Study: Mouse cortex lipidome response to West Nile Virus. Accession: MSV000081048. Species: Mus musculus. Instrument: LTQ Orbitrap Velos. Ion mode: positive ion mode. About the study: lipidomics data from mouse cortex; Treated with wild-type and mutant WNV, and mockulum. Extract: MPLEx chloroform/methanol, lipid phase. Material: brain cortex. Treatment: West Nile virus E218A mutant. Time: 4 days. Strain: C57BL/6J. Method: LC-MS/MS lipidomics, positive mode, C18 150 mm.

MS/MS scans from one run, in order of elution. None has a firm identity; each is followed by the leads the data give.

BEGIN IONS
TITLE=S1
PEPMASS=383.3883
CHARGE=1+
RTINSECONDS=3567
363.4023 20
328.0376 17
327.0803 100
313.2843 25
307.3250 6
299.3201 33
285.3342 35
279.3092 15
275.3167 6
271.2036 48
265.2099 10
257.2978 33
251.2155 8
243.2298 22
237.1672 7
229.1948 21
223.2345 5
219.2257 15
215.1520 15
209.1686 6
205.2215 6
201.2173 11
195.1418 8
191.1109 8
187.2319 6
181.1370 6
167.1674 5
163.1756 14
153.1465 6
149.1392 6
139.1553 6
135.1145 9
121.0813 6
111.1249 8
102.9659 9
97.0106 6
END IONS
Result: Ion formula probably C25H51O2+. This scan alone may not settle the call. Some main peaks are unassigned, so the spectrum may be mixed.

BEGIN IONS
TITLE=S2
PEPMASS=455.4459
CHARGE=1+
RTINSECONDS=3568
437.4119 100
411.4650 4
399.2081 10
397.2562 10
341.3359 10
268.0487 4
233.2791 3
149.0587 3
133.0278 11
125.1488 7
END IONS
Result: Ion formula probably C29H59O3+. This scan alone may not settle the call.

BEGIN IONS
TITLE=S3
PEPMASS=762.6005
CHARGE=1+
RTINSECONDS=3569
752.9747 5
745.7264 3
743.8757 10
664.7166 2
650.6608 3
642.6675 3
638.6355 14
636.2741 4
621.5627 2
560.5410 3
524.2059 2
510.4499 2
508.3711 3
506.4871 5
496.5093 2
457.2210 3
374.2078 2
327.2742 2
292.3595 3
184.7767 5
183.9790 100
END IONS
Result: Tentatively the lipid PC 34:0 (C42H84NO8P, [M+H]+). This scan alone may not settle the call.

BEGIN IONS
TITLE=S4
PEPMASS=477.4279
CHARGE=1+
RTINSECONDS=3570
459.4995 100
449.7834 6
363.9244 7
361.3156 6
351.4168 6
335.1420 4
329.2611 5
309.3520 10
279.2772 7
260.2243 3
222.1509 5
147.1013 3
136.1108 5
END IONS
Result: Ion formula probably C31H57O3+. This scan alone may not settle the call.

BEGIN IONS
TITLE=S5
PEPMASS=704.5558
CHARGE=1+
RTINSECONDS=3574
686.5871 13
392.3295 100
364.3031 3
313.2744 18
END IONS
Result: Likely formula C39H78NO7P ([M+H]+, ion C39H79NO7P+). Likely class: Glycerophospholipids.
Assigned peaks: 313.2744: C19H37O3+; 392.3295: C21H47NO3P+

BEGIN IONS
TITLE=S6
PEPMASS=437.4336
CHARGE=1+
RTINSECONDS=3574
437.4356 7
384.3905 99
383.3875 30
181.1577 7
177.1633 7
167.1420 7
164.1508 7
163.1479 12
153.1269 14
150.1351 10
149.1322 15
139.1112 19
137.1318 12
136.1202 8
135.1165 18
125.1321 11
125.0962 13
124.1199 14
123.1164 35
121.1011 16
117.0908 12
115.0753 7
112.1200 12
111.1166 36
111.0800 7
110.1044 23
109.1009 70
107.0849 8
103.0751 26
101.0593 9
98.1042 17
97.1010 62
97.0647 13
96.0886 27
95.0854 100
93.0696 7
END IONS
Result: Ion formula probably C29H57O2+. Another ion of the same compound would help confirm this.
Assigned peaks: 93.0696: C7H9+; 95.0854: C7H11+; 97.0647: C6H9O+; 97.1010: C7H13+; 101.0593: C5H9O2+; 103.0751: C5H11O2+; 107.0849: C8H11+; 109.1009: C8H13+; 111.0800: C7H11O+; 111.1166: C8H15+; 115.0753: C6H11O2+; 117.0908: C6H13O2+; 121.1011: C9H13+; 123.1164: C9H15+; 125.0962: C8H13O+; 125.1321: C9H17+; 135.1165: C10H15+; 137.1318: C10H17+; 139.1112: C9H15O+; 149.1322: C11H17+; 153.1269: C10H17O+; 163.1479: C12H19+; 167.1420: C11H19O+; 177.1633: C13H21+; 181.1577: C12H21O+; 383.3875: C25H51O2+; 437.4356: C29H57O2+ (precursor)

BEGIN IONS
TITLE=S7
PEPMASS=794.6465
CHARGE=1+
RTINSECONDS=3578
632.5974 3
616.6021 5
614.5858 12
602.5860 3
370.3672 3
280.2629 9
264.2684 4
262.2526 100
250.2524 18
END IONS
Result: Tentatively the lipid HexCer 41:3;O2 (C47H87NO8, [M+H]+).
Assigned peaks: 250.2524: C17H32N+; 262.2526: C18H32N+; 264.2684: C18H34N+; 280.2629: C18H34NO+; 614.5858: C41H76NO2+; 616.6021: C41H78NO2+

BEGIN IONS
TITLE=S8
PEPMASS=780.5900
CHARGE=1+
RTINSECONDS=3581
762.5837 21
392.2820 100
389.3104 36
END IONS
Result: Ion formula probably C45H83NO7P+. Likely class: Glycerophospholipids. This scan alone may not settle the call.

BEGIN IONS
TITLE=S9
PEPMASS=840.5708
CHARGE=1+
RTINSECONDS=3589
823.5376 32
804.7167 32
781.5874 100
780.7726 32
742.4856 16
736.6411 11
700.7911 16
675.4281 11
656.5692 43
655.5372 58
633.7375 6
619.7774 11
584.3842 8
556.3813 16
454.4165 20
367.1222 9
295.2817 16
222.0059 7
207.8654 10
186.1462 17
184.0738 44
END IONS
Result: Ion formula probably C46H83NO10P+.

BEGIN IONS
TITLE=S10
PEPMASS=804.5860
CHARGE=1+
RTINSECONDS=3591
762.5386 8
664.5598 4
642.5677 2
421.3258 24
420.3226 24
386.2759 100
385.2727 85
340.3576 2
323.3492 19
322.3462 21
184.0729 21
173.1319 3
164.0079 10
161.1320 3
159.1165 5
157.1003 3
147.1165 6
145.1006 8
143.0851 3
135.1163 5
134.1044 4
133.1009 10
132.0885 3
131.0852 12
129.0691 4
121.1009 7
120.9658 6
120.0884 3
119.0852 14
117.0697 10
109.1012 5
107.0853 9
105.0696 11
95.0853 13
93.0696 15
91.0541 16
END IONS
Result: Ion formula C47H83NO7P+; adduct and structure open. Likely class: Glycerophospholipids.
Assigned peaks: 91.0541: C7H7+; 93.0696: C7H9+; 95.0853: C7H11+; 105.0696: C8H9+; 107.0853: C8H11+; 109.1012: C8H13+; 117.0697: C9H9+; 119.0852: C9H11+; 121.1009: C9H13+; 131.0852: C10H11+; 133.1009: C10H13+; 135.1163: C10H15+; 145.1006: C11H13+; 147.1165: C11H15+; 159.1165: C12H15+; 184.0729: C5H15NO4P+; 322.3462: C22H44N+; 385.2727: C25H37O3+; 420.3226: C22H47NO4P+; 762.5386: C44H77NO7P+

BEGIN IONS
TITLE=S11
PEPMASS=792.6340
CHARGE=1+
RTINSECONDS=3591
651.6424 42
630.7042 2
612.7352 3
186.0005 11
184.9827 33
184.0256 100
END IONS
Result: Ion formula probably C44H89NO8P+. What was isolated is the M+2 isotope of that ion.

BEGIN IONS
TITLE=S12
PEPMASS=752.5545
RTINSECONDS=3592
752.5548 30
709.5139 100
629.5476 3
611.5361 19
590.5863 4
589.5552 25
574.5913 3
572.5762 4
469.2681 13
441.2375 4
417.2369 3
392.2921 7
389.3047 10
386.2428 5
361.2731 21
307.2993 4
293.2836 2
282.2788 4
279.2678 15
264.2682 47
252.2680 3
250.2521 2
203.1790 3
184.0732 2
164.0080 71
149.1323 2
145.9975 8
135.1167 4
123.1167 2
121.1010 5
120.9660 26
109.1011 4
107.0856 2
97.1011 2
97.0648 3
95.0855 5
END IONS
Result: Tentatively the lipid PE 38:3 (C43H80NO8P, [M+H-H2O]+). This scan alone may not settle the call.
Assigned peaks: 95.0855: C7H11+; 109.1011: C8H13+; 121.1010: C9H13+; 135.1167: C10H15+; 264.2682: C18H34N+; 279.2678: C19H35O+; 307.2993: C21H39O+; 361.2731: C23H37O3+; 389.3047: C25H41O3+; 392.2921: C20H43NO4P+; 589.5552: C39H73O3+; 611.5361: C41H71O3+; 709.5139: C41H74O7P+; 752.5548: C43H79NO7P+ (precursor)

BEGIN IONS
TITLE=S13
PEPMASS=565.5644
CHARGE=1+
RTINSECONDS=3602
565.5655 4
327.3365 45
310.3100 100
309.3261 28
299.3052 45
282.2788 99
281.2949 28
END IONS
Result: [M+H]+ of C36H72N2O2; probably N-[2-(hexadecanoylamino)ethyl]octadecanamide, CCCCCCCCCCCCCCCCCC(=O)NCCNC(=O)CCCCCCCCCCCCCCC or a near isomer. Likely class: Fatty Acyls.
Assigned peaks: 281.2949: C18H37N2+; 282.2788: C18H36NO+; 299.3052: C18H39N2O+; 309.3261: C20H41N2+; 310.3100: C20H40NO+; 327.3365: C20H43N2O+; 565.5655: C36H73N2O2+ (precursor)
Structure candidates for C36H72N2O2 [M+H]+, most likely first: N-[2-(hexadecanoylamino)ethyl]octadecanamide, CCCCCCCCCCCCCCCCCC(=O)NCCNC(=O)CCCCCCCCCCCCCCC 73%; none of these 27%

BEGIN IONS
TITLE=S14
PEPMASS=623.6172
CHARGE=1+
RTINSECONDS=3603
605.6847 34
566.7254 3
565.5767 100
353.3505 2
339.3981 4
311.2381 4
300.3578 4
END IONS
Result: Reads as inorganic or metal-containing ion.

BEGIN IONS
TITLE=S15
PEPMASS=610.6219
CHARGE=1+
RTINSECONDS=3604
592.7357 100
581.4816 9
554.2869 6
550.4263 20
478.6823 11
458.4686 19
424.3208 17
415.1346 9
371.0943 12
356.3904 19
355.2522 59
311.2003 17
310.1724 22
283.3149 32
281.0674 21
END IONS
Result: Reads as siloxane background ion. This scan alone may not settle the call.

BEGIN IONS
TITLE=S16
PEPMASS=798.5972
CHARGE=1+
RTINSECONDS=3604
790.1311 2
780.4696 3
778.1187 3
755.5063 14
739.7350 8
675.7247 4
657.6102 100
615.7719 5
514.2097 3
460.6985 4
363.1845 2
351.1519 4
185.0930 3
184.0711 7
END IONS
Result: Ion formula probably C45H85NO8P+. Likely class: Glycerophospholipids.
